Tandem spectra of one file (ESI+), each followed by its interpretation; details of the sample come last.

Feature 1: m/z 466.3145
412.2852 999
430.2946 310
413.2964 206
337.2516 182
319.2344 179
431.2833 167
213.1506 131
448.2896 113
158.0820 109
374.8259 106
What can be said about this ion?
Tentatively glycocholic acid, CC(CCC(=O)NCC(=O)O)C1CCC2C3C(O)CC4CC(O)CCC4(C)C3CC(O)C12C or a related isomer (C26H43NO6, [M+H]+). Class: Steroids and steroid derivatives. Observed at 7.0 min.
Possible structures for C26H43NO6 [M+H]+ (probability): CC(CCC(=O)NCC(=O)O)C1CCC2C3(O)CCC4CC(O)CCC4(C)C3CC(O)C12C, p=5% | glycohyocholic acid, CC(CCC(=O)NCC(=O)O)C1CCC2C3C(O)C(O)C4CC(O)CCC4(C)C3CCC12C, p=4% | glycocholic acid, CC(CCC(=O)NCC(=O)O)C1CCC2C3C(O)CC4CC(O)CCC4(C)C3CC(O)C12C, p=3% | not listed, p=88%
Peaks: 213.1506: C15H19N+• | 337.2516: C24H33O+ (C2H11NO5 lost) | 412.2852: C26H38NO3+ (3 H2O lost) | 430.2946: C26H40NO4+ (2 H2O lost)

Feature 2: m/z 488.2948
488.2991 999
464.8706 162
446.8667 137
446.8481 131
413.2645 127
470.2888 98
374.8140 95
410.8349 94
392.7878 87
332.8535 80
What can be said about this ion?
Ion formula C26H43NNaO6+; adduct and structure open. Another ion of the same compound would help confirm this. Observed at 7.0 min.

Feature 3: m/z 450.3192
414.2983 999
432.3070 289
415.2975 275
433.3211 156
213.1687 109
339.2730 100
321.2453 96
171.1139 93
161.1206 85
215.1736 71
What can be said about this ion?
Ion C26H44NO5+, likely [M+H]+ of C26H43NO5; structure open. Class: Steroids and steroid derivatives. Observed at 7.8 min.
Possible structures for C26H43NO5 [M+H]+ (probability): glycodeoxycholic acid, CC(CCC(=O)NCC(=O)O)C1CCC2C3CCC4CC(O)CCC4(C)C3CC(O)C12C, p=28% | Glycohyodeoxycholic acid, CC(CCC(=O)NCC(=O)O)C1CCC2C3CC(O)C4CC(O)CCC4(C)C3CCC12C, p=4% | not listed, p=68%
Peaks: 414.2983: C26H40NO3+ (2 H2O lost) | 432.3070: C26H42NO4+ (H2O lost)

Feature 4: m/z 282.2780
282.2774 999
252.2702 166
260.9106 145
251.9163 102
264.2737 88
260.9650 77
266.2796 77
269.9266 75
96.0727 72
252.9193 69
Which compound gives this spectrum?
Best ion formula, uncertain: C18H36NO+. Observed at 8.7 min.

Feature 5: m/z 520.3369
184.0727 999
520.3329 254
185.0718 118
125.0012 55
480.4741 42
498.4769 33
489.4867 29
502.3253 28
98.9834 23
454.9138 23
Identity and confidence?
Ion C26H51NO7P+, likely [M+H]+ of C26H50NO7P; structure open. Observed at 9.0 min.

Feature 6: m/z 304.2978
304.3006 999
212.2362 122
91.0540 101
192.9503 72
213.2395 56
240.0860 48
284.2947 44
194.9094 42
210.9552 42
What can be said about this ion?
Ion formula C21H38N+; adduct and structure open. Observed at 9.0 min.

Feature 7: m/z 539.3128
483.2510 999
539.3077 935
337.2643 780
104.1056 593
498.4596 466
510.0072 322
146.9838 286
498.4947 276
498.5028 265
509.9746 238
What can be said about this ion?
Losses from the precursor: C4H8 to 483.2510. Low-mass fragments fit 104.1056 C5H14NO+. No confident formula. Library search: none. Observed at 9.1 min.

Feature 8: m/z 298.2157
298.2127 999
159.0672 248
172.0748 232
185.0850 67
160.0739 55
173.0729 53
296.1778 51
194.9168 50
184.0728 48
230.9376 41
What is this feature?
Candidate ion formulas, none certain: C20H28NO+ (score 0.26, explains 28%). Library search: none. Observed at 9.4 min.

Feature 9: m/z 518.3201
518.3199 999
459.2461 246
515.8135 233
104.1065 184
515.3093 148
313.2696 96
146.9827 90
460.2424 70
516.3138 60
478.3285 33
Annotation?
Tentatively the lipid LPC 16:0 (C24H50NO7P, [M+Na]+). Observed at 9.5 min.

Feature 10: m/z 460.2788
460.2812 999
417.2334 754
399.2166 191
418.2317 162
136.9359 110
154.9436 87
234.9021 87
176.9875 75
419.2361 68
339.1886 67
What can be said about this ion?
Ion formula C21H44NNaO6P+; adduct and structure open. Another ion of the same compound would help confirm this. Observed at 9.6 min.

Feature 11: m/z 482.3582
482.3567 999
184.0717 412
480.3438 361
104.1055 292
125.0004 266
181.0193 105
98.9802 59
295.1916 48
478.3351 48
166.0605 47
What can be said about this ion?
Likely the lipid LPC O-16:0 (C24H52NO6P, [M+H]+). Observed at 9.8 min.

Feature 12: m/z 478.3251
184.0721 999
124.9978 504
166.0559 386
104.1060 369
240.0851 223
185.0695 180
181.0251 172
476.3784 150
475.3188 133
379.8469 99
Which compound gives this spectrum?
Best ion formula, uncertain: C24H49NO6P+. Observed at 9.8 min.

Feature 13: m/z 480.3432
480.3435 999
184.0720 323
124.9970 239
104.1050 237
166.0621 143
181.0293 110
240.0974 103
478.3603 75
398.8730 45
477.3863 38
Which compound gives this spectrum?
Ion formula C24H51NO6P+; adduct and structure open. This scan alone may not settle the call. Observed at 9.8 min.

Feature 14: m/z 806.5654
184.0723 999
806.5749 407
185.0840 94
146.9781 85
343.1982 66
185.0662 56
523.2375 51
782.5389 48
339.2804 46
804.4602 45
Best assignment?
Likely the lipid PC 38:6 (C46H80NO8P, [M+H]+). Observed at 10.2 min.

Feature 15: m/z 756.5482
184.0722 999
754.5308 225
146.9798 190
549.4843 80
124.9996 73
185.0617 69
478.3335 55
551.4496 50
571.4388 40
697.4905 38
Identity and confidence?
Ion C42H79NO8P+, likely [M+H]+ of C42H78NO8P; structure open. Observed at 10.3 min.
Peaks: 124.9996: C2H6O4P+ | 549.4843: C35H65O4+

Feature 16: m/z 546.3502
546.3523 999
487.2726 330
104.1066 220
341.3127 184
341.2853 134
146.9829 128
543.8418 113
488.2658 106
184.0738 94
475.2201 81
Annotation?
Best ion formula, uncertain: C26H54NNaO7P+. Observed at 10.5 min.

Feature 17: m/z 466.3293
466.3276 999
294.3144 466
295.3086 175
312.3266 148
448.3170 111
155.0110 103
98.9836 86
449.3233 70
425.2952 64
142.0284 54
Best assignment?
Ion C23H49NO6P+, likely [M+H]+ of C23H48NO6P; structure open. Class: Glycerophospholipids. Observed at 10.6 min.
Peaks: 98.9836: H4O4P+ | 155.0110: C3H8O5P+ | 294.3144: C20H40N+ (C3H9O6P lost) | 312.3266: C20H42NO+ (C3H7O5P lost) | 448.3170: C23H47NO5P+ (H2O lost) | 466.3276: C23H49NO6P+ precursor

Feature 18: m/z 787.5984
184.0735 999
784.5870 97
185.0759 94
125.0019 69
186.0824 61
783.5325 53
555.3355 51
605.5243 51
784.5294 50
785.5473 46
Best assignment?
Best ion formula, uncertain: C44H85NO8P+. What was isolated is the M+1 isotope of that ion. Observed at 10.7 min.

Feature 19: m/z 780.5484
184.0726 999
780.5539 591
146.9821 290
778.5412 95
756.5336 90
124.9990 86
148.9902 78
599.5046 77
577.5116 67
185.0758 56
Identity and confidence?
Likely the lipid PC 36:5 (C44H78NO8P, [M+H]+). Observed at 11.1 min.
Peaks: 124.9990: C2H6O4P+ | 780.5539: C44H79NO8P+ precursor

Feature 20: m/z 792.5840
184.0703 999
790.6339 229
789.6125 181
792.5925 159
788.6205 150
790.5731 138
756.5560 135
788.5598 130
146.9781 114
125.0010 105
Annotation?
Best ion formula, uncertain: C46H83NO7P+. Observed at 11.5 min.

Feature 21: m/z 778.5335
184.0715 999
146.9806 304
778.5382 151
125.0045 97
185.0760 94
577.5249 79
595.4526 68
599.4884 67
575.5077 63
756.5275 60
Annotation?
Best ion formula, uncertain: C44H77NO8P+. Class: Glycerophospholipids. Observed at 11.5 min.

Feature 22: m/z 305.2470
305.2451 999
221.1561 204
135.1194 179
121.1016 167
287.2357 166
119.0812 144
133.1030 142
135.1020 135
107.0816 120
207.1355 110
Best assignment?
Ion formula C20H33O2+; adduct and structure open. Observed at 11.5 min.

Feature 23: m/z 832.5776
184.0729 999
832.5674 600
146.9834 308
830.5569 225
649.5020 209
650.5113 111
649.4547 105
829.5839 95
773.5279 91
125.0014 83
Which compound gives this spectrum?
Best ion formula, uncertain: C48H83NO8P+. Observed at 11.5 min.
Peaks: 146.9834: C4H4O4P+ | 649.4547: C38H66O6P+ (C10H17NO2 lost)

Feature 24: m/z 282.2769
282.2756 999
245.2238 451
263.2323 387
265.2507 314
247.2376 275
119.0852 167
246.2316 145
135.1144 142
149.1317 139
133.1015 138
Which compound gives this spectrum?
Losses from the precursor: NH3 to 265.2507. No confident formula. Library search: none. Observed at 11.7 min.

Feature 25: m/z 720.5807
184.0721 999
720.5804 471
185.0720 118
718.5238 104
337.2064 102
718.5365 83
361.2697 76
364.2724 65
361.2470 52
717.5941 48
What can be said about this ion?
Likely the lipid PC O-32:0 (C40H82NO7P, [M+H]+). Observed at 11.7 min.
Peaks: 361.2470: C19H38O4P+ | 720.5804: C40H83NO7P+ precursor

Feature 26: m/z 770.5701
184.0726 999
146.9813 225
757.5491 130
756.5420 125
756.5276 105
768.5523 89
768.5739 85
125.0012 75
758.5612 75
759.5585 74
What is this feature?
Ion C43H81NO8P+, likely [M+H]+ of C43H80NO8P; structure open. Class: Glycerophospholipids. Observed at 11.8 min.

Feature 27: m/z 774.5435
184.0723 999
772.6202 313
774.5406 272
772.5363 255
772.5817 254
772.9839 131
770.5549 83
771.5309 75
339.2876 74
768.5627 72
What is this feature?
Best ion formula, uncertain: C45H77NO7P+. Observed at 12.2 min.
Peaks: 339.2876: C21H39O3+ | 774.5406: C45H77NO7P+ precursor

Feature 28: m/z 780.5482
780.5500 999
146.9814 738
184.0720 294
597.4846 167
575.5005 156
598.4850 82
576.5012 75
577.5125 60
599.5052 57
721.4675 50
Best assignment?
Tentatively the lipid PC 34:2 (C42H80NO8P, [M+Na]+). Observed at 12.3 min.
Peaks: 146.9814: C2H5NaO4P+ | 599.5052: C39H67O4+ (C3H13NNaO4P lost) | 780.5500: C42H80NNaO8P+ precursor

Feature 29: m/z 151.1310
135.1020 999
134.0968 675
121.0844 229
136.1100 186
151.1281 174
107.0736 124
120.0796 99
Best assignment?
Low-mass fragments fit 121.0844 C5H13O3+. No confident formula. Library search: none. Observed at 12.3 min.

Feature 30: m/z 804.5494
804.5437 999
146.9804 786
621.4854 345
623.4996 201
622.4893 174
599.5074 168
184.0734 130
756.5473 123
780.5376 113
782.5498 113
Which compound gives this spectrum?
Ion C44H80NNaO8P+, likely [M+Na]+ of C44H80NO8P; structure open. Observed at 12.4 min.
Peaks: 146.9804: C2H5NaO4P+ | 622.4893: C35H70NNaO4P+ (C9H10O4 lost) | 804.5437: C44H80NNaO8P+ precursor

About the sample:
Organism: Homo sapiens
Mass spectrometer: maXis
Study design: Explanted lung tissue from a cystic fibrosis patient was sectioned into small pieces and extracted for untargeted LC-MS/MS metabolomics alongside 16S sequencing. The aim is to map the spatial distribution of microbes, drugs and metabolites within the lung.
Sample: clinical group: cystic fibrosis; extract: ethyl acetate:methanol:water 2:2:1; method: LC-MS/MS, maXis; material: lung tissue
Project: Cystic Fibrosis Lung Tissue
Keywords: cystic fibrosis lung tissue human
Accession: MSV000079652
